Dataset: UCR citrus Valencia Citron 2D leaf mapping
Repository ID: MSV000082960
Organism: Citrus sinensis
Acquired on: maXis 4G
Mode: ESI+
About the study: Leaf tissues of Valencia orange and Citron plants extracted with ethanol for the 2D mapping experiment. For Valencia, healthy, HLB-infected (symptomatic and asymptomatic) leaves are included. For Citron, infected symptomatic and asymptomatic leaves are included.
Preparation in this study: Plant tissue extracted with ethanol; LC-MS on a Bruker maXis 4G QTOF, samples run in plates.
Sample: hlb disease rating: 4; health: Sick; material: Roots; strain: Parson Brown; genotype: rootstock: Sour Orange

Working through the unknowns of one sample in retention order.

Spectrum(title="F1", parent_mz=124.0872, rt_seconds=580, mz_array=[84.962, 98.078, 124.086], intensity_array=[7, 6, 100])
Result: Ion formula C6H10N3+; adduct and structure open. A better scan would help confirm this.

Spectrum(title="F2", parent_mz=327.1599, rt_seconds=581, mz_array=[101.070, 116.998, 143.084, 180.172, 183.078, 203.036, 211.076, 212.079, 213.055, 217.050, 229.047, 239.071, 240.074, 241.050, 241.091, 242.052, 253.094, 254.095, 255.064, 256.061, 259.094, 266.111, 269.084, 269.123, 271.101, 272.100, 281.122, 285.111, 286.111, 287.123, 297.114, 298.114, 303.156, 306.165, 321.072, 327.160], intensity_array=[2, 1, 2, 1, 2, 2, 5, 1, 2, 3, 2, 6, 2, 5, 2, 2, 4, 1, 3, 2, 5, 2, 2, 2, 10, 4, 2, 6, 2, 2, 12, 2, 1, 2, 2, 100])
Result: Ion formula C20H23O4+; adduct and structure open. A better scan would help confirm this.

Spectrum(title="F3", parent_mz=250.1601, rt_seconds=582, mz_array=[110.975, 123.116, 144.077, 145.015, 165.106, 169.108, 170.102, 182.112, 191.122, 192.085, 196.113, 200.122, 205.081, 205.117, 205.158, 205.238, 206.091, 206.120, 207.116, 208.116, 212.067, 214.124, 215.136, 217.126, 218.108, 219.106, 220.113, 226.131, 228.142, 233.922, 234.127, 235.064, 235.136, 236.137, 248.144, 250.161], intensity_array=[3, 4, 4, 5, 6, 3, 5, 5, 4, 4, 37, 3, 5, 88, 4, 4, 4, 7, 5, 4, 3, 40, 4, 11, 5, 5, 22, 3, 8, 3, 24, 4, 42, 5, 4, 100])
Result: Best ion formula, uncertain: C18H20N+. A better scan would help confirm this.

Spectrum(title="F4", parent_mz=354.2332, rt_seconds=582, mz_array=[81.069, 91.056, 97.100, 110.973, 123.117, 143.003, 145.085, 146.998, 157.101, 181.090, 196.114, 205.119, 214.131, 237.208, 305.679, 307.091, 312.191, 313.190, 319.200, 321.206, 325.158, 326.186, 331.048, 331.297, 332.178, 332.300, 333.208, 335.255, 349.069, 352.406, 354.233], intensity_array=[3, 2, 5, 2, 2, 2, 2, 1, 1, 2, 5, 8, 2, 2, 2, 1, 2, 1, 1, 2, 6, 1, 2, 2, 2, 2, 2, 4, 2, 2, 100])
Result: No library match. Formula: undetermined. Fragments with one fitting formula: 123.117 C9H15+.

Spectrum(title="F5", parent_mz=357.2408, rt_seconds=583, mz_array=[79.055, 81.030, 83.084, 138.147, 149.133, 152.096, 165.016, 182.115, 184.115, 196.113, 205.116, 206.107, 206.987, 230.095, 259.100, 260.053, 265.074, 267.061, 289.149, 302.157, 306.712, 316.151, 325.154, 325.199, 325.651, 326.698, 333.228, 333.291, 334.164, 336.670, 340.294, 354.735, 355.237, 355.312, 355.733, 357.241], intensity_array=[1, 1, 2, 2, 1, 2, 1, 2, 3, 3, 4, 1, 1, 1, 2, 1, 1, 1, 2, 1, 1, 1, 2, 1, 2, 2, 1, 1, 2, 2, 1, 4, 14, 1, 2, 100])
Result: Ion formula C21H34NaO3+; adduct and structure open. This ion alone may not settle the call.

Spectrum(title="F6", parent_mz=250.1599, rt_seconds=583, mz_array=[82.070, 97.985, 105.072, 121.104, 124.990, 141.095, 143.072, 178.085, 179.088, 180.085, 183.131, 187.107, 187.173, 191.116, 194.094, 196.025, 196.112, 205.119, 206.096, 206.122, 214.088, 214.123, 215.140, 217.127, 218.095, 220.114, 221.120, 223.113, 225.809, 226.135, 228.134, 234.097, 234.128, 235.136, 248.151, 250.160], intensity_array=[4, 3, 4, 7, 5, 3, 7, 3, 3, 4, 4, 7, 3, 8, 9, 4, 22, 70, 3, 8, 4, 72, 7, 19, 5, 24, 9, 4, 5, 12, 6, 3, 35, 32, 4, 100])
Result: Best ion formula, uncertain: C18H20N+. A better scan would help confirm this.

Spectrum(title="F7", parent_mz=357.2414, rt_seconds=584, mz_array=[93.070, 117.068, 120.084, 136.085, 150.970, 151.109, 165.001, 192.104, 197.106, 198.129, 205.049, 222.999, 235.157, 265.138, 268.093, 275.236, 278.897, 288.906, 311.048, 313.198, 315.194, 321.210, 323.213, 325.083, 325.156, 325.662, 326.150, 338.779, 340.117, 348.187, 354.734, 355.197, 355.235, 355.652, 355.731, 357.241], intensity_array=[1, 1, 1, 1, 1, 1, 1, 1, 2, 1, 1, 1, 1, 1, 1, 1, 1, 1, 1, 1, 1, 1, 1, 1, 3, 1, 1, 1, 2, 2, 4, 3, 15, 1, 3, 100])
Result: Ion formula C21H34NaO3+; adduct and structure open. This ion alone may not settle the call.

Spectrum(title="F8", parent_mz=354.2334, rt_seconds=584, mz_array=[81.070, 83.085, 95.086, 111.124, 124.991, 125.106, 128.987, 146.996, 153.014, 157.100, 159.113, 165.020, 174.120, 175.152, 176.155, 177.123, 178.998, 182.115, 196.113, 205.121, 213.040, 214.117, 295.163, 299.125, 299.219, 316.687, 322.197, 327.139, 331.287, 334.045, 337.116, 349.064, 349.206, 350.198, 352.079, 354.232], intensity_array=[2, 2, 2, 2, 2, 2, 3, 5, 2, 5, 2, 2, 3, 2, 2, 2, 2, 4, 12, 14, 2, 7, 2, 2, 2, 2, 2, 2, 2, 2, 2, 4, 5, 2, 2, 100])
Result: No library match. Formula: undetermined. Fragments with one fitting formula: 159.113 C7H15N2O2+, 95.086 C7H11+, 81.070 C6H9+.

Spectrum(title="F9", parent_mz=259.0974, rt_seconds=585, mz_array=[152.187, 161.057, 185.059, 187.036, 189.057, 191.030, 193.052, 199.073, 201.054, 202.028, 203.034, 205.051, 213.056, 214.066, 215.035, 217.049, 217.089, 227.043, 227.071, 228.073, 229.051, 229.092, 230.053, 231.065, 231.103, 242.096, 243.064, 243.113, 244.075, 252.939, 259.097], intensity_array=[1, 1, 1, 1, 1, 1, 1, 1, 1, 1, 1, 3, 2, 1, 1, 4, 2, 1, 5, 1, 15, 1, 2, 1, 1, 1, 1, 1, 3, 1, 100], ann=["", "", "", "", "", "", "", "", "", "", "C11H7O4+ loss of C4H8", "", "", "", "", "C12H9O4+ loss of C3H6", "", "", "C14H11O3+ loss of CH4O", "", "C13H9O4+ loss of C2H6", "", "", "C13H11O4+ loss of C2H4", "C14H15O3+ loss of CO", "", "", "", "", "", "precursor"])
Result: Ion formula C15H15O4+; adduct and structure open. A better scan would help confirm this. Estimated probability 0.94.

Spectrum(title="F10", parent_mz=259.0973, rt_seconds=586, mz_array=[145.061, 171.080, 175.078, 177.055, 181.069, 189.057, 201.056, 202.030, 202.065, 203.034, 205.050, 206.055, 213.057, 216.079, 217.049, 217.085, 219.063, 226.064, 227.067, 228.075, 229.050, 229.086, 230.055, 231.064, 234.941, 243.063, 244.074, 252.950, 259.098], intensity_array=[1, 1, 1, 1, 1, 3, 1, 1, 1, 1, 4, 1, 2, 1, 2, 1, 1, 1, 5, 1, 19, 1, 3, 1, 1, 2, 3, 2, 100], ann=["", "C12H11O+ loss of C3H4O3", "", "", "", "", "C12H9O3+ loss of C3H6O", "", "", "C11H7O4+ loss of C4H8", "C11H9O4+ loss of C4H6", "", "", "", "C12H9O4+ loss of C3H6", "", "", "", "", "", "C13H9O4+ loss of C2H6", "C14H13O3+ loss of CH2O", "", "", "", "", "C14H12O4+•", "", "precursor"])
Result: Ion formula C15H15O4+; adduct and structure open. A better scan would help confirm this. Estimated probability 0.98.
Possible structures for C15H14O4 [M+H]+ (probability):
Xanthoxyletin, COc1c2c(cc3oc(=O)ccc13)OC(C)(C)C=C2 (0.10)
5-Methoxyseselin, COc1cc2c(c3oc(=O)ccc13)C=CC(C)(C)O2 (0.09)
4-methoxy-8,8-dimethylpyrano[2,3-f]chromen-2-one, COc1cc(=O)oc2c3c(ccc12)OC(C)(C)C=C3 (0.05)
Alloxanthoxyletin, COc1cc2oc(=O)ccc2c2c1C=CC(C)(C)O2 (0.04)
Luvangetin, COc1c2c(cc3ccc(=O)oc13)C=CC(C)(C)O2 (0.04)
none of these (0.68)

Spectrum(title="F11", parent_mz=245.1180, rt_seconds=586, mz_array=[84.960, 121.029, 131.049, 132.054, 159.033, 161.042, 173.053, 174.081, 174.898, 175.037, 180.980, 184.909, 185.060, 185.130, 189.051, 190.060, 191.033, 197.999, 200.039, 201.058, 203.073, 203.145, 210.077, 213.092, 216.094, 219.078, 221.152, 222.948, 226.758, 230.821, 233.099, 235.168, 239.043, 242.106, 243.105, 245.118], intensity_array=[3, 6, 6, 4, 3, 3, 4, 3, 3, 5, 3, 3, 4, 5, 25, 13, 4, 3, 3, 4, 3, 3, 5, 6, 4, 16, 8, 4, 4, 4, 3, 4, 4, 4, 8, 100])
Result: Best ion formula, uncertain: C15H17O3+.

Spectrum(title="F12", parent_mz=320.2383, rt_seconds=587, mz_array=[105.073, 130.066, 156.081, 158.095, 167.071, 168.047, 170.102, 176.916, 180.076, 181.087, 182.096, 184.112, 196.116, 198.128, 214.100, 226.156, 228.928, 233.038, 234.138, 235.134, 236.145, 238.159, 244.072, 251.166, 252.175, 264.176, 273.256, 276.922, 277.104, 281.083, 281.255, 288.270, 290.142, 308.135, 317.679, 320.237], intensity_array=[7, 12, 6, 8, 21, 5, 11, 6, 8, 7, 21, 26, 14, 8, 6, 25, 5, 6, 6, 7, 11, 29, 6, 19, 85, 10, 5, 5, 6, 15, 5, 5, 7, 7, 6, 100], ann=["", "C9H8N+", "C11H10N+", "", "", "", "", "", "", "", "C13H12N+", "C13H14N+", "", "C14H16N+", "", "", "", "", "", "", "C17H18N+ loss of C6H12", "C17H20N+ loss of C6H10", "", "C18H21N+•", "C18H22N+ loss of C5H8", "C19H22N+ loss of C4H8", "", "", "", "", "", "", "", "", "", "precursor"])
Result: Best ion formula, uncertain: C23H30N+. Estimated probability 0.86.
Possible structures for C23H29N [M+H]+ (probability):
C=C=C(CC)C(C)(CC=C)C(C)C1=C=Cc2cnc(C)cc2C1C (0.16)
none of these (0.84)

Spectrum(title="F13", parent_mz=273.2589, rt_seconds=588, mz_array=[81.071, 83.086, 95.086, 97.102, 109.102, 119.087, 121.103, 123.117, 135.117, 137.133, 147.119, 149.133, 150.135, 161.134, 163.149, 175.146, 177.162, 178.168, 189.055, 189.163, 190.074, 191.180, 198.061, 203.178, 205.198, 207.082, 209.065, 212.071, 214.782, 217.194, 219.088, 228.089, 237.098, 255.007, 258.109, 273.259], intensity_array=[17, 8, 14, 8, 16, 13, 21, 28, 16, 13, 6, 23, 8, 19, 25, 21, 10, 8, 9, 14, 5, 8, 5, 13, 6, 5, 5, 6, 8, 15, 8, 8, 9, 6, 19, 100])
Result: Ion formula C20H33+; adduct and structure open.

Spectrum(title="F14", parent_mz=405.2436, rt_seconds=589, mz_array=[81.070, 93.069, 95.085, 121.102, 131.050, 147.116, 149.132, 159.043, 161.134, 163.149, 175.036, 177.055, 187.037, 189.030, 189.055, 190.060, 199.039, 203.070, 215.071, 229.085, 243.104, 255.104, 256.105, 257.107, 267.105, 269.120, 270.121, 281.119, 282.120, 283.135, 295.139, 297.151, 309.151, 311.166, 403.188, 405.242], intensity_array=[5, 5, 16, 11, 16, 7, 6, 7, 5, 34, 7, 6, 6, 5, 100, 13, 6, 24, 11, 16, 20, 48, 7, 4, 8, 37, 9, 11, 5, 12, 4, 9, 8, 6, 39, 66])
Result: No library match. Formula: undetermined. Fragments with one fitting formula: 149.132 C11H17+, 95.085 C7H11+, 81.070 C6H9+.

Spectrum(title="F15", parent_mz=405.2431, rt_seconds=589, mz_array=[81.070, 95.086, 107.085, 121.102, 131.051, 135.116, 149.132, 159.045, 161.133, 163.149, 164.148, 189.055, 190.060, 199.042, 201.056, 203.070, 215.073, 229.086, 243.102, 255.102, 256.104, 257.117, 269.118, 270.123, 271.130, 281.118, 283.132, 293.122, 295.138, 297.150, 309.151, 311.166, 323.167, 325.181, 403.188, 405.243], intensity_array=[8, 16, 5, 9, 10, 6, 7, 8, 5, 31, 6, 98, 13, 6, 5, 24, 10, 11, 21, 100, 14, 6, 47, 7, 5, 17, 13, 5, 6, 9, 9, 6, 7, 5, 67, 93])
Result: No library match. Formula: undetermined. Fragments with one fitting formula: 163.149 C12H19+, 149.132 C11H17+, 135.116 C10H15+, 121.102 C9H13+, 107.085 C8H11+, 95.086 C7H11+, 81.070 C6H9+.
